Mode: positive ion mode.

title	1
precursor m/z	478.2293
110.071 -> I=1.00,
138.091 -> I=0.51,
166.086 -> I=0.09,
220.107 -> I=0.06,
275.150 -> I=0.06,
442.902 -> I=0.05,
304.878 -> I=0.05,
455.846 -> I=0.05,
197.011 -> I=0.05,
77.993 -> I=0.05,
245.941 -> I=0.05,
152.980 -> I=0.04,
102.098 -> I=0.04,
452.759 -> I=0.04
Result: Small ions: 138.091 C8H12NO+, 110.071 C5H8N3+. Commonly read as 110.071 (histidine immonium), though other structures fit. No formula scored well. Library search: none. CE 40.

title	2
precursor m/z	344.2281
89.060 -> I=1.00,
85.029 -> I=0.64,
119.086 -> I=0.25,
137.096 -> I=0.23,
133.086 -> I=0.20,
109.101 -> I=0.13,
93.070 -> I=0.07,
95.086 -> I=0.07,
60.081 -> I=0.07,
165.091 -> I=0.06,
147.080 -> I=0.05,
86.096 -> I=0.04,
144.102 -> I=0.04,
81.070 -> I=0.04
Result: [M+NH4]+ of C14H30O8; best candidate, uncertain: heptaethylene glycol, OCCOCCOCCOCCOCCOCCOCCO. Class: Organooxygen compounds. CE 40.
Structure candidates for C14H30O8 [M+NH4]+, most likely first: heptaethylene glycol, OCCOCCOCCOCCOCCOCCOCCO 60%; other 40%
Annotated peaks: 165.091 C10H13O2+; 147.080 C10H11O+; 137.096 C9H13O+; 133.086 C6H13O3+; 119.086 C9H11+; 109.101 C8H13+; 95.086 C7H11+; 93.070 C7H9+; 89.060 C4H9O2+; 85.029 C4H5O2+; 81.070 C6H9+

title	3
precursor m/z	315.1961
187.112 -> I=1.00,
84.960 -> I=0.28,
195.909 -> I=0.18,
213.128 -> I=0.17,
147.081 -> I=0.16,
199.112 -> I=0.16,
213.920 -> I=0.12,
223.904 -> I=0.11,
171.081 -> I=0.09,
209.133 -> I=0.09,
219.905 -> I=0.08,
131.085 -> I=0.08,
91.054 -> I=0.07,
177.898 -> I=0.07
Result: [M+H]+ of C20H26O3; probably CC(C)c1ccc2c(c1)C(=O)CC1C(C)(C(=O)O)CCCC21C or a near isomer. Class: Prenol lipids. CE 40.
Structure candidates for C20H26O3 [M+H]+, most likely first: CC(C)c1ccc2c(c1)C(=O)CC1C(C)(C(=O)O)CCCC21C 43%; other 57%
Annotated peaks: 213.128 C15H17O+; 209.133 C16H17+; 199.112 C14H15O+; 187.112 C13H15O+; 171.081 C12H11O+; 147.081 C10H11O+; 131.085 C10H11+; 91.054 C7H7+

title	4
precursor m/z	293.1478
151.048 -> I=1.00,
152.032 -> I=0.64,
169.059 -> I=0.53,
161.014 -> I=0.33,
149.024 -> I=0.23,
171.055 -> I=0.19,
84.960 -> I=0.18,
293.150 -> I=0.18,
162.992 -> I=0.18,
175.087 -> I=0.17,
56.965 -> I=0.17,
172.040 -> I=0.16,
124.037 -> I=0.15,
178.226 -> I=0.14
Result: Likely the lipid FA 8:1 amide of glutamine (C13H22N2O4, [M+Na]+). CE 40.
Annotated peaks: 293.150 precursor; 175.087 C10H11N2O+; 169.059 C5H10N2NaO3+; 152.032 C5H7NNaO3+; 151.048 C5H8N2NaO2+; 149.024 C8H5O3+; 124.037 C4H7NNaO2+

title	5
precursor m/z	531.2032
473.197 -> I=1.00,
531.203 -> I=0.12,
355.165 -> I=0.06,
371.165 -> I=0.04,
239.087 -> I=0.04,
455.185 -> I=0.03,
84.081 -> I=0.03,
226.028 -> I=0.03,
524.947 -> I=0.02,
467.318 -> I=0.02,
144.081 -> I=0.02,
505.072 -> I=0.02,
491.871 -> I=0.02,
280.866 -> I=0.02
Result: Tentative formulas, best first: C32H27N4O4+, score 0.10. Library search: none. CE 50.

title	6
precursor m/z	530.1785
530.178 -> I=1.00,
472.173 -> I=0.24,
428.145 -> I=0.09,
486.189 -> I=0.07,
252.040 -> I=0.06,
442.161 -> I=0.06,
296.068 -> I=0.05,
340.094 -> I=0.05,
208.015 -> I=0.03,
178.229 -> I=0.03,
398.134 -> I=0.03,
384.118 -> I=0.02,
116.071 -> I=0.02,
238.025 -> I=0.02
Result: Best ion formula, uncertain: C24H25N7NaO6+. This scan alone may not settle the call. CE 30.
Annotated peaks: 530.178 precursor; 472.173 C24H22N7O4+; 442.161 C21H21N7NaO3+; 428.145 C20H19N7NaO3+; 398.134 C19H17N7NaO2+; 116.071 C5H10NO2+

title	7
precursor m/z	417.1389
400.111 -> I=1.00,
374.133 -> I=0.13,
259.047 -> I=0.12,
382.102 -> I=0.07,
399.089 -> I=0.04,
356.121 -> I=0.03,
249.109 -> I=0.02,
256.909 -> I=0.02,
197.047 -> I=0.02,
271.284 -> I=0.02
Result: Ion C17H22N4NaO7+, likely [M+Na]+ of C17H22N4O7; structure open. This ion alone may not settle the call. CE 30.
Annotated peaks: 400.111 C17H19N3NaO7+; 374.133 C16H21N3NaO6+; 259.047 C11H7N4O4+

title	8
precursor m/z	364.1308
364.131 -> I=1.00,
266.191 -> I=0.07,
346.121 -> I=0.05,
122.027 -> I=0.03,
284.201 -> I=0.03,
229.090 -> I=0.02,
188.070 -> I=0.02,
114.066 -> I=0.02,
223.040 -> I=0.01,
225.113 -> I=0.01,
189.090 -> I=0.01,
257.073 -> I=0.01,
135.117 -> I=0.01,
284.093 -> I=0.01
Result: Neutral losses: H2O to 346.121. Small ions: 135.117 C10H15+, 114.066 C4H8N3O+. No formula scored well. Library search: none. CE 30.

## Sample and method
Study organism: Homo sapiens
Data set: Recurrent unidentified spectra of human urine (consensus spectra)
